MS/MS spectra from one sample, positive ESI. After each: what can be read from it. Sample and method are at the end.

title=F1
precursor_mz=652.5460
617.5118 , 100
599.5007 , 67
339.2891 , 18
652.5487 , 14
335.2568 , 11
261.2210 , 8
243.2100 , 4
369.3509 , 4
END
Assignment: Best ion formula, uncertain: C39H74NO6+. Elutes at 6.0 min.
Peak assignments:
  652.5487: precursor
  617.5118: C39H69O5+
  599.5007: C39H67O4+
  339.2891: C21H39O3+
  335.2568: C21H35O3+
  261.2210: C18H29O+

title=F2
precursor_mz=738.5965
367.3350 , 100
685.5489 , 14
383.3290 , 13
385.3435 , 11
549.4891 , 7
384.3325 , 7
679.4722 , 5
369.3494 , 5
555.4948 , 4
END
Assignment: Best ion formula, uncertain: C47H80NO5+. Elutes at 6.1 min.
Structure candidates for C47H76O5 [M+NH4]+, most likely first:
  22% CCCCCC(O)C=CC1C(=O)CC(O)C1CC=CCCCC(=O)OC1CCC2(C)C(=CCC3C2CCC2(C)C(C(C)CCCC(C)C)CCC32)C1
  78% not listed
Peak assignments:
  549.4891: C35H65O4+
  385.3435: C27H45O+
  383.3290: C27H43O+
  369.3494: C27H45+
  367.3350: C27H43+

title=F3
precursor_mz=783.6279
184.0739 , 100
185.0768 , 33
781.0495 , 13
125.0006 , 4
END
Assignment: A weak lead: SM 40:3;O2, C45H87N2O6P, [M+H]+. This scan alone may not settle the call. Elutes at 6.3 min.
Peak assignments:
  184.0739: C5H15NO4P+
  125.0006: C2H6O4P+

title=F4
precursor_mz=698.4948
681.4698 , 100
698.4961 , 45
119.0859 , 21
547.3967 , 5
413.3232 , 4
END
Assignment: Best ion formula, uncertain: C42H68NO7+. Elutes at 6.2 min.
Structure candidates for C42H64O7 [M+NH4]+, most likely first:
  14% CCCCCCCCCCCCCCCCCC(=O)OCC(O)C1OC(c2ccc(C)c(C)c2)OC2COC(c3ccc(C)c(C)c3)OC21
  86% not listed
Peak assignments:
  698.4961: precursor
  681.4698: C42H65O7+
  547.3967: C33H55O6+
  119.0859: C9H11+

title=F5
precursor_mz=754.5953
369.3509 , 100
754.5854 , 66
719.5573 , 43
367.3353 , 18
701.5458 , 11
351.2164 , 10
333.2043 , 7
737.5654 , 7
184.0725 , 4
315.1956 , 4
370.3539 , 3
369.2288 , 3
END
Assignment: Precursor loses H2O + NH3 to 719.5573. Formula candidates: C40H84NO11+ (94% of fragment height). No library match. Elutes at 6.4 min.

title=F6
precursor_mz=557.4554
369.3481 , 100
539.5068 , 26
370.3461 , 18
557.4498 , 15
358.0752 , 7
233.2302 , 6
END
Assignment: Best ion formula, uncertain: C36H61O4+. This scan alone may not settle the call. Elutes at 6.7 min.

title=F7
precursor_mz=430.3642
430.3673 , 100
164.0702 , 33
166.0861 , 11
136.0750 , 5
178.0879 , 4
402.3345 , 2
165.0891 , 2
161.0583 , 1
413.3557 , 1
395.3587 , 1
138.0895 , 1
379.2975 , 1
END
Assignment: Formula candidates: C28H48NO2+ (44% of fragment height). Top candidate: [M+H]+ of C28H47NO2. If C28H48NO2+: peaks explained: 402.3345 C26H44NO2+, 166.0861 C9H12NO2+, 164.0702 C9H10NO2+, 136.0750 C8H10NO+. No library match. Elutes at 6.2 min.

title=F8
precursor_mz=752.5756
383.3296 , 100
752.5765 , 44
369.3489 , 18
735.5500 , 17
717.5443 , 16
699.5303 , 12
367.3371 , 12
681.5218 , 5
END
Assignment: Precursor loses NH3 to 735.5500, H2O + NH3 to 717.5443. Formula candidates: C42H78N3O8+ (97% of fragment height); C47H78NO6+ (94% of fragment height). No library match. Elutes at 6.2 min.

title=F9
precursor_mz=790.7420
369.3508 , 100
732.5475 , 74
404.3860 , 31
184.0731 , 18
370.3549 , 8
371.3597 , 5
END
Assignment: Best ion formula, uncertain: C54H96NO2+. Elutes at 6.1 min.
Peak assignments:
  404.3860: C27H50NO+
  369.3508: C27H45+

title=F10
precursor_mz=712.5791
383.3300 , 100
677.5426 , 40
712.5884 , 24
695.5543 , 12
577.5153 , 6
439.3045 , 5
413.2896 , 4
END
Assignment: Precursor loses NH3 to 695.5543, H2O + NH3 to 677.5426. Formula candidates: C40H78N3O7+ (100% of fragment height). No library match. Elutes at 6.7 min.

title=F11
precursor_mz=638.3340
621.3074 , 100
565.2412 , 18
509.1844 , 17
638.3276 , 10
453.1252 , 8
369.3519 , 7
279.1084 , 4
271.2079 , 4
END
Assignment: Best ion formula, uncertain: C33H54NO7P2+. Elutes at 6.1 min.
Structure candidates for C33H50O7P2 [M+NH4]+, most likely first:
  22% CC(C)(C)c1ccc(OP2OCC3(CO2)COP(=O)(Oc2ccc(C(C)(C)C)cc2C(C)(C)C)OC3)c(C(C)(C)C)c1
  78% not listed
Peak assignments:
  621.3074: C33H51O7P2+
  509.1844: C25H35O7P2+
  453.1252: C21H27O7P2+
  369.3519: C27H45+

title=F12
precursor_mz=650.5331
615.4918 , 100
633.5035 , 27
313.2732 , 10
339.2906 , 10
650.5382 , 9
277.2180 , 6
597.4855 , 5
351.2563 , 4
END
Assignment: Formula candidates: C34H72N3O8+ (100% of fragment height). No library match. Elutes at 6.1 min.

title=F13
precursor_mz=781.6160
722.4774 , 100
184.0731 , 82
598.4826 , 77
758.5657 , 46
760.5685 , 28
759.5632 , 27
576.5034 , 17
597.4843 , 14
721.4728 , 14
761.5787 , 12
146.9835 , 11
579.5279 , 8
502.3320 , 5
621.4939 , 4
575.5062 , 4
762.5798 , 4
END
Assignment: Best ion formula, uncertain: C45H86N2O6P+. Elutes at 6.3 min.

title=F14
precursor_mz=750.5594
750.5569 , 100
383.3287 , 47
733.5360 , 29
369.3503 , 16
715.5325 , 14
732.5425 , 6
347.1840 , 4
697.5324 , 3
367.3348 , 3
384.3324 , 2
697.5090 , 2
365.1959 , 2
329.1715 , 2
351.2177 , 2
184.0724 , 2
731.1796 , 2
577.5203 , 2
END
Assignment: Precursor loses NH3 to 733.5360. Formula candidates: C40H81NO9P+ (85% of fragment height). Top candidate: [M+H]+ of C40H80NO9P. If C40H81NO9P+: main product ions: 733.5360 C40H78O9P+, 715.5325 C40H76O8P+, 697.5324 C37H78O9P+, 383.3287 C27H43O+, 369.3503 C27H45+, 367.3348 C27H43+, 365.1959 C20H29O6+, 329.1715 C13H30O7P+. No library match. Elutes at 6.1 min.

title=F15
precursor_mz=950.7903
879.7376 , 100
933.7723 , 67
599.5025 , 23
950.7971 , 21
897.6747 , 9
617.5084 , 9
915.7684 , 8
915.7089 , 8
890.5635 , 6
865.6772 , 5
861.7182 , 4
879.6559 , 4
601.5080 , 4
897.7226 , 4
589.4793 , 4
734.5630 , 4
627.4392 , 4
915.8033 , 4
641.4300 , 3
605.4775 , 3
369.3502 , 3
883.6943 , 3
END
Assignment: Best ion formula, uncertain: C57H108NO9+. Elutes at 6.6 min.
Peak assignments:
  950.7971: precursor
  933.7723: C57H105O9+
  915.7684: C57H103O8+
  879.7376: C57H99O6+
  861.7182: C53H97O8+

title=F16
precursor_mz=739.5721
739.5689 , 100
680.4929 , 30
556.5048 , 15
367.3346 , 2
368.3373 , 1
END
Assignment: Best ion formula, uncertain: C40H81N2NaO6P+. Elutes at 6.2 min.

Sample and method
Organism: Rattus norvegicus
Treatment: caloric restriction 40%
Genotype: low capacity runner
Feeding state: Fast
Method: reversed phase LC-QTOF
Material: plasma
Time: 52 weeks of diet
Project: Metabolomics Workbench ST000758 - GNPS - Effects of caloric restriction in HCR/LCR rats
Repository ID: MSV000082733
